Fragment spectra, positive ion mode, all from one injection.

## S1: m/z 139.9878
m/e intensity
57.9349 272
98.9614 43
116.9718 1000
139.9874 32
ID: Reads as inorganic or metal-containing ion. Estimated probability 0.80. Elutes at 6.6 min.

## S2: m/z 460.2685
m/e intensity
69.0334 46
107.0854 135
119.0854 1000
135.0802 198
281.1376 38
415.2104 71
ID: Ion formula probably C26H38NO6+. This scan alone may not settle the call. Estimated probability 0.70. Elutes at 6.6 min.
Peak formulas, by exact mass: 415.2104: C24H31O6+ (loss of C2H7N) | 135.0802: C9H11O+ | 119.0854: C9H11+ | 107.0854: C8H11+ | 69.0334: C4H5O+

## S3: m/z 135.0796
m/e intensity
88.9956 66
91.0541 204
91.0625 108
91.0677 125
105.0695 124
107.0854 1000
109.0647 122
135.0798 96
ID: Likely formula C9H10O ([M+H]+, ion C9H11O+). Estimated probability 0.86. Elutes at 6.6 min.
Candidates for C9H10O [M+H]+, with the chance of each: 3,4-Dimethylbenzaldehyde, Cc1ccc(C=O)cc1C, p=15% | 2,4-Dimethylbenzaldehyde, Cc1ccc(C=O)c(C)c1, p=7% | 3,5-Dimethylbenzaldehyde, Cc1cc(C)cc(C=O)c1, p=4% | other, p=74%
Peak formulas, by exact mass: 135.0798: precursor | 109.0647: C7H9O+ (loss of C2H2) | 107.0854: C8H11+ (loss of CO) | 105.0695: C8H9+ (loss of CH2O) | 91.0541: C7H7+ (loss of C2H4O)

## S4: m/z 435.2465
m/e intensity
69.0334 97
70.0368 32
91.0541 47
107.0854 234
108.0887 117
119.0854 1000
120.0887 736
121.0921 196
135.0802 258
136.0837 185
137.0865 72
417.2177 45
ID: Low-mass fragments fit 135.0802 C9H11O+, 119.0854 C9H11+, 107.0854 C8H11+, 69.0334 C4H5O+. Formula: undetermined. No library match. Elutes at 6.7 min.

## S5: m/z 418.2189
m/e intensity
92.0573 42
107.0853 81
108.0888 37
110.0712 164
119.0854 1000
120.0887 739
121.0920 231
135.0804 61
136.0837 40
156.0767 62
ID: Low-mass fragments fit 156.0767 C6H10N3O2+, 135.0804 C9H11O+, 119.0854 C9H11+, 110.0712 C5H8N3+, 107.0853 C8H11+. Possible markers: 110.0712 (histidine immonium). Candidate ion formulas, none certain: C19H36N3O3S2+, score 0.12. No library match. Elutes at 6.7 min.

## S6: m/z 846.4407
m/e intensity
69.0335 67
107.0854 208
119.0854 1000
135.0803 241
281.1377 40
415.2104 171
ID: Tentatively Eplerenone, COC(=O)C1CC2=CC(=O)CCC2(C)C23OC2CC2(C)C(CCC24CCC(=O)O4)C13 or a related isomer (C24H30O6, [2M+NH4]+). Another ion of the same compound would help confirm this. Estimated probability 0.53. Elutes at 6.7 min.
Peak formulas, by exact mass: 415.2104: C24H31O6+ | 135.0803: C9H11O+ | 119.0854: C9H11+ | 107.0854: C8H11+ | 69.0335: C4H5O+

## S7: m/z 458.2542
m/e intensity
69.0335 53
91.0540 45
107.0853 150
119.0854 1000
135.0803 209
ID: Low-mass fragments fit 135.0803 C9H11O+, 119.0854 C9H11+, 107.0853 C8H11+, 69.0335 C4H5O+. Candidate ion formulas, none certain: C26H36NO6+, score 0.23. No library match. Elutes at 6.7 min.

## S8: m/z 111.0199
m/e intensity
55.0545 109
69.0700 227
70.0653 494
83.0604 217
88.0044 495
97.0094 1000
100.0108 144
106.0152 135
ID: Formula: undetermined. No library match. Elutes at 6.7 min.

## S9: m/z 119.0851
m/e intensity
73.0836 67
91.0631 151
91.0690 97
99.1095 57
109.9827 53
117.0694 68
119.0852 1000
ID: Ion formula probably C9H11+. Elutes at 6.7 min.

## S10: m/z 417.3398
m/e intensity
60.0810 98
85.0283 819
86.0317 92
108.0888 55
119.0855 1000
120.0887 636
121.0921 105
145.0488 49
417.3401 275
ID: Ion formula C23H46NO5+; adduct and structure open. What was isolated is the M+1 isotope of that ion. Estimated probability 0.96. Elutes at 6.8 min.

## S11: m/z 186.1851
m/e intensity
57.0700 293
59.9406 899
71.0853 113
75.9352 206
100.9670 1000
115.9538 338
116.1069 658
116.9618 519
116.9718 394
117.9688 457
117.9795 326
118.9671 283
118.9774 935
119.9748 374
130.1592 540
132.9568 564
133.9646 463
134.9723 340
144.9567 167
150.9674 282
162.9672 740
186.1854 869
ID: Likely formula C11H23NO ([M+H]+, ion C11H24NO+). Some main peaks are unassigned, so the spectrum may be mixed. Elutes at 6.8 min.

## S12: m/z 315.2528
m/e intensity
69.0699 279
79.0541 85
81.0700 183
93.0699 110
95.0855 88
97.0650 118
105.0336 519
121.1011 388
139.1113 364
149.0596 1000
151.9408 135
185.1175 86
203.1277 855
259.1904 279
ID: [M+H]+ of C18H34O4, probably Dibutyl sebacate, CCCCOC(=O)CCCCCCCCC(=O)OCCCC. Estimated probability 0.85. Elutes at 6.8 min.
Candidates for C18H34O4 [M+H]+, with the chance of each: Dibutyl sebacate, CCCCOC(=O)CCCCCCCCC(=O)OCCCC, p=85% | 1-O-butyl 10-O-(2-methylpropyl) decanedioate, CCCCOC(=O)CCCCCCCCC(=O)OCC(C)C, p=4% | other, p=11%
Peak formulas, by exact mass: 259.1904: C14H27O4+ (loss of C4H8) | 203.1277: C10H19O4+ | 185.1175: C10H17O3+ | 139.1113: C9H15O+ | 121.1011: C9H13+ | 105.0336: C7H5O+ | 97.0650: C6H9O+ | 95.0855: C7H11+ | 93.0699: C7H9+ | 81.0700: C6H9+ | 79.0541: C6H7+ | 69.0699: C5H9+

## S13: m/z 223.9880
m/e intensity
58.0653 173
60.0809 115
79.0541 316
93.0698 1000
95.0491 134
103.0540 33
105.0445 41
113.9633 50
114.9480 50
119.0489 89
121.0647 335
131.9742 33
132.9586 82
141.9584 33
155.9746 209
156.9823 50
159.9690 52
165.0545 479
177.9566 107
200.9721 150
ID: Reads as inorganic or metal-containing ion. This scan alone may not settle the call. Estimated probability 0.78. Elutes at 6.8 min.

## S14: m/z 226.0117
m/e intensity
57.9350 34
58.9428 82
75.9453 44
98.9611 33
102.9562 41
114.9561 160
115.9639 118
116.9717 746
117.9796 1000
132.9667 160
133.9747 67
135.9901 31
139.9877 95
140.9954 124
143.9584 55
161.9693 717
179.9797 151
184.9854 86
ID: Reads as inorganic or metal-containing ion. Estimated probability 0.80. Elutes at 6.9 min.

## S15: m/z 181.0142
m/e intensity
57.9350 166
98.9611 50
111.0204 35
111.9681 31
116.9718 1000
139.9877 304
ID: Reads as inorganic or metal-containing ion. Estimated probability 0.80. Elutes at 6.9 min.

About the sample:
Organism or sample type: Mus musculus
Instrument: Q Exactive
Preparation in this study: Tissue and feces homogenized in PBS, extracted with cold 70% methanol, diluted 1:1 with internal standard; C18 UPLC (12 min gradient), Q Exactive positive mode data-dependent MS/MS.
Genotype: wild type
Extract: 70% methanol
Material: kidney
Study: BAAT knockout mouse metabolome
Tags: Mouse, bile acid, BAAT
MassIVE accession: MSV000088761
